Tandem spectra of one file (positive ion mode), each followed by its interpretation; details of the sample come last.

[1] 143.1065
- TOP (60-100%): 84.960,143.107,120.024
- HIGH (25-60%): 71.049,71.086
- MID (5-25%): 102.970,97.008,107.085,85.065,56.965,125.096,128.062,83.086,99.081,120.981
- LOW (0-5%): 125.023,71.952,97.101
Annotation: Composition C8H15O2+; not identified further. Much of the strong signal is not assigned to this ion. RT 2.7 min.

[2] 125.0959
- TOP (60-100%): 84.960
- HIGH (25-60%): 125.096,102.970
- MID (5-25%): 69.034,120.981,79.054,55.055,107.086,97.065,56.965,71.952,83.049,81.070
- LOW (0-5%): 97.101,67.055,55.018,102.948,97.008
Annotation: Ion C8H13O+, likely [M+H]+ of C8H12O; structure open. Much of the strong signal is not assigned to this ion. RT 2.7 min.

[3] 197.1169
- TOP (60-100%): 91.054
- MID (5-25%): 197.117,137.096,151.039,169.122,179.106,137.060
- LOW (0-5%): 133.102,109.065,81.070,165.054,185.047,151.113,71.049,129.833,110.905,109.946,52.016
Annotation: Ion C11H17O3+, likely [M+H]+ of C11H16O3; structure open. RT 2.8 min.
Fragment ions: 81.070 C6H9+ (C5H8O3 lost); 91.054 C7H7+ (C4H10O3 lost); 109.065 C7H9O+ (C4H8O2 lost); 133.102 C10H13+ (CH2O2 + H2O lost); 137.060 C8H9O2+ (C3H8O lost); 137.096 C9H13O+ (C2H4O2 lost); 169.122 C10H17O2+ (CO lost); 179.106 C11H15O2+ (H2O lost); 197.117 C11H17O3+ (precursor)

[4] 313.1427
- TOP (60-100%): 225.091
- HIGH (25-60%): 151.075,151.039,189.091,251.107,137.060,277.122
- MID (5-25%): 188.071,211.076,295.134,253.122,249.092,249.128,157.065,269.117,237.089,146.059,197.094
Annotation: Composition C19H21O4+; not identified further. A better scan would help confirm this. RT 2.8 min.
Fragment ions: 137.060 C8H9O2+ (C11H12O2 lost); 151.039 C8H7O3+ (C11H14O lost); 151.075 C9H11O2+ (C10H10O2 lost); 157.065 C11H9O+ (C8H12O3 lost); 189.091 C12H13O2+ (C7H8O2 lost); 211.076 C14H11O2+ (C5H10O2 lost); 225.091 C15H13O2+ (C4H8O2 lost); 249.092 C17H13O2+ (C2H8O2 lost); 249.128 C18H17O+ (CH2O2 + H2O lost); 251.107 C17H15O2+ (C2H6O2 lost); 253.122 C17H17O2+ (C2H4O2 lost); 269.117 C17H17O3+ (C2H4O lost); 277.122 C19H17O2+ (2 H2O lost)

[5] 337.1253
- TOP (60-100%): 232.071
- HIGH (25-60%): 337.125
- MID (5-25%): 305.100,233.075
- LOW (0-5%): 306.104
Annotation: Ion C15H22NaO7+, likely [M+Na]+ of C15H22O7; structure open. RT 2.8 min.
Fragment ions: 232.071 C11H13NaO4+•; 305.100 C14H18NaO6+ (CH4O lost); 337.125 C15H22NaO7+ (precursor)
Possible structures for C15H22O7 [M+Na]+ (probability): COc1cc(C=CCO)cc(OC)c1OC(CO)C(O)CO (in silico), p=0.18; not listed, p=0.82

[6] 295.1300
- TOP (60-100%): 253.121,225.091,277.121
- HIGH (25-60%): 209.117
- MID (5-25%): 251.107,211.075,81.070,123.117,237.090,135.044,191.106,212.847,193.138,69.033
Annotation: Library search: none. No confident formula. Mass differences fit C2H2O to 253.121. Fragments with one fitting formula: 123.117 C9H15+, 81.070 C6H9+, 69.033 C4H5O+. RT 2.8 min.

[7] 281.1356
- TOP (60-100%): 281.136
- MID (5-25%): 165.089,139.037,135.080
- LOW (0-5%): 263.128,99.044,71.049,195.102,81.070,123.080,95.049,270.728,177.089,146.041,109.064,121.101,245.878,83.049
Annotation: Best ion formula, uncertain: C13H22NaO5+. RT 2.8 min.
Fragment ions: 71.049 C4H7O+; 81.070 C6H9+; 83.049 C5H7O+ (C8H15NaO4 lost); 95.049 C6H7O+ (C7H15NaO4 lost); 99.044 C5H7O2+ (C8H15NaO3 lost); 109.064 C7H9O+ (C6H13NaO4 lost); 121.101 C9H13+ (C4H9NaO5 lost); 123.080 C8H11O+ (C5H11NaO4 lost); 135.080 C9H11O+ (C4H11NaO4 lost); 139.037 C5H8NaO3+ (C8H14O2 lost); 165.089 C8H14NaO2+ (C5H8O3 lost); 177.089 C9H14NaO2+ (C4H8O3 lost); 195.102 C11H15O3+ (C2H7NaO2 lost); 281.136 C13H22NaO5+ (precursor)

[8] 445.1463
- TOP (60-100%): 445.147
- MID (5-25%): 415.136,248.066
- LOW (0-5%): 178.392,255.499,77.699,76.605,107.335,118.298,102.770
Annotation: Composition C21H26NaO9+; not identified further. RT 2.9 min.
Fragment ions: 248.066 C11H13NaO5+•; 415.136 C20H24NaO8+ (CH2O lost); 445.147 C21H26NaO9+ (precursor)

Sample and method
Sample origin: Homo sapiens
Mass spectrometer: Q Exactive
This injection: method: C18 reverse phase, positive mode, Q Exactive; material: stool; time: visit 1; extract: ethanol-water (9:1); treatment: sleep restriction/sleep loss
Data set: ONR Primary - Stool
